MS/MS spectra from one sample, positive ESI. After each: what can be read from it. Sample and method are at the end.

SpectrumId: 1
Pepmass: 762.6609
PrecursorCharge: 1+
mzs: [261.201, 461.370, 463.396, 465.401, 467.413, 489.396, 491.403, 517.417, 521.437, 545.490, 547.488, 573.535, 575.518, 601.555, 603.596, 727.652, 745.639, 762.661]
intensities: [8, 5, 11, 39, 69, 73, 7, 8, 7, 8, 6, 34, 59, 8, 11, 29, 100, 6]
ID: Ion formula probably C47H88NO6+. RT = 25.7 min

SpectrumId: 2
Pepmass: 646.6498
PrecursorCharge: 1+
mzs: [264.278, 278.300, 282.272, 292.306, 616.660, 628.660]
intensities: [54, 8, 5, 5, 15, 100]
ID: Ion formula probably C43H84NO2+. This scan alone may not settle the call. Much of the strong signal is not assigned to this ion. RT = 25.7 min

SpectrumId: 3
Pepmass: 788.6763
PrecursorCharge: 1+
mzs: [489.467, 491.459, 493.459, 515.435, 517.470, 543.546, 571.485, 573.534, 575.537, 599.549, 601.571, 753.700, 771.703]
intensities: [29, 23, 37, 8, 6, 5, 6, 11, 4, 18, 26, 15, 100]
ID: Composition C49H90NO6+; not identified further. This scan alone may not settle the call. RT = 25.8 min

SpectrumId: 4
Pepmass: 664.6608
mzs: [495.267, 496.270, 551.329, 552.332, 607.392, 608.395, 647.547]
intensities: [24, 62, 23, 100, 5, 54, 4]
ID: Ion formula probably C43H86NO3+. Much of the strong signal is not assigned to this ion. RT = 25.8 min

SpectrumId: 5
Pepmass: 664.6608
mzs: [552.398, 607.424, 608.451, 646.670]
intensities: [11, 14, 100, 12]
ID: Composition C43H86NO3+; not identified further. This scan alone may not settle the call. Much of the strong signal is not assigned to this ion. RT = 25.8 min

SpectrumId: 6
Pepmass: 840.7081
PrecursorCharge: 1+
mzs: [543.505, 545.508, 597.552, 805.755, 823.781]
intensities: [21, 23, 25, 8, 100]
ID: Ion formula probably C53H94NO6+. This scan alone may not settle the call. Much of the strong signal is not assigned to this ion. RT = 25.8 min

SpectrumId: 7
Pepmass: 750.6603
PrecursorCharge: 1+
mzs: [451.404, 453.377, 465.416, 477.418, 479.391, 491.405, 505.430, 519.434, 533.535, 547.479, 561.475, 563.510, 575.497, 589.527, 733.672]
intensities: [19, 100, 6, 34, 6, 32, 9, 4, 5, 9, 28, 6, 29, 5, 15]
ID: Ion formula probably C46H88NO6+. This scan alone may not settle the call. RT = 25.8 min

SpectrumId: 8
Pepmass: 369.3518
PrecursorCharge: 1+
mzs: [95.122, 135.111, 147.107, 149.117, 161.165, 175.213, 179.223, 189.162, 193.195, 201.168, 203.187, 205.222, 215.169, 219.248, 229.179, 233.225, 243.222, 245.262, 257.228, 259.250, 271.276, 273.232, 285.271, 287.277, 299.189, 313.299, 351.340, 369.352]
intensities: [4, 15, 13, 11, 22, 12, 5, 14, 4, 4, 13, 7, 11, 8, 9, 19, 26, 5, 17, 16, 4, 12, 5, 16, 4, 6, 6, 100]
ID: Ion formula probably C27H45+. This scan alone may not settle the call. RT = 25.8 min

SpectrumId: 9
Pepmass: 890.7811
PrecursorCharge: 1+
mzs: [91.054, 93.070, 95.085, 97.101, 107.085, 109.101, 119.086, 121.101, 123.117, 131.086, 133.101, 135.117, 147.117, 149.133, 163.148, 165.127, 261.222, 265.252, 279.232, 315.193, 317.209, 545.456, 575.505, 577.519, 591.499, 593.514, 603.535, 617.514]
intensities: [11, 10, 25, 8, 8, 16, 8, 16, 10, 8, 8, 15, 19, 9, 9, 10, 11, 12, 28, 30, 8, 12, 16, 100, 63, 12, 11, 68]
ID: Ion formula probably C55H104NO7+. RT = 25.9 min.
Assigned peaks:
- 617.514 C39H69O5+
- 603.535 C39H71O4+
- 593.514 C37H69O5+
- 591.499 C37H67O5+
- 577.519 C37H69O4+
- 575.505 C37H67O4+
- 545.456 C35H61O4+
- 279.232 C18H31O2+
- 265.252 C18H33O+
- 261.222 C18H29O+
- 165.127 C11H17O+
- 163.148 C12H19+
- 149.133 C11H17+
- 147.117 C11H15+
- 135.117 C10H15+
- 133.101 C10H13+
- 131.086 C10H11+
- 123.117 C9H15+
- 121.101 C9H13+
- 119.086 C9H11+
- 109.101 C8H13+
- 107.085 C8H11+
- 97.101 C7H13+
- 95.085 C7H11+
- 93.070 C7H9+
- 91.054 C7H7+

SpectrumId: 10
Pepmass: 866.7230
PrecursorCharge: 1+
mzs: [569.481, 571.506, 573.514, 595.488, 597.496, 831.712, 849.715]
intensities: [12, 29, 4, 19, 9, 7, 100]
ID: Ion formula probably C55H96NO6+. RT = 26.0 min

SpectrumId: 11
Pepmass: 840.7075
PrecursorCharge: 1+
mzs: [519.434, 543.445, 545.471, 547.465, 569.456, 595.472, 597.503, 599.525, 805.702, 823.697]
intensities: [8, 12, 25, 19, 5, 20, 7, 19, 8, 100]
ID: Composition C53H94NO6+; not identified further. RT = 26.0 min

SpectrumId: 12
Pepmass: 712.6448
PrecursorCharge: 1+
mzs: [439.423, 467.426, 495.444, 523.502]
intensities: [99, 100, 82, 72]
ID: Ion formula probably C43H86NO6+. This scan alone may not settle the call. RT = 26.0 min

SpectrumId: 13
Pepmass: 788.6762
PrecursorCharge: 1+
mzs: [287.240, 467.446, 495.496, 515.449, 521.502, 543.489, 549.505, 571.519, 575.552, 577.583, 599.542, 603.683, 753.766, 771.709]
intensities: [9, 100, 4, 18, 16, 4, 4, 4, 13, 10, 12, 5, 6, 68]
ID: Ion formula probably C49H90NO6+. RT = 26.0 min

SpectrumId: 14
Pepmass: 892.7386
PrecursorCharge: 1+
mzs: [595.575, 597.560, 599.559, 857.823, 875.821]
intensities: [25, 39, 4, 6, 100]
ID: Ion formula probably C57H98NO6+. Much of the strong signal is not assigned to this ion. RT = 26.0 min

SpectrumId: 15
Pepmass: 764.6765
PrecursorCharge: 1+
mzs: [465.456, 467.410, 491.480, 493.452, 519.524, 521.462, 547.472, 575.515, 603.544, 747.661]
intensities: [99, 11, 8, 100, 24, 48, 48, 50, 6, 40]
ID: Composition C47H90NO6+; not identified further. RT = 26.0 min

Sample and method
Sample origin: Homo sapiens
Instrument: LTQ Velos ETD
Method: LC-MS/MS lipidomics positive mode
Material: blood plasma
Clinical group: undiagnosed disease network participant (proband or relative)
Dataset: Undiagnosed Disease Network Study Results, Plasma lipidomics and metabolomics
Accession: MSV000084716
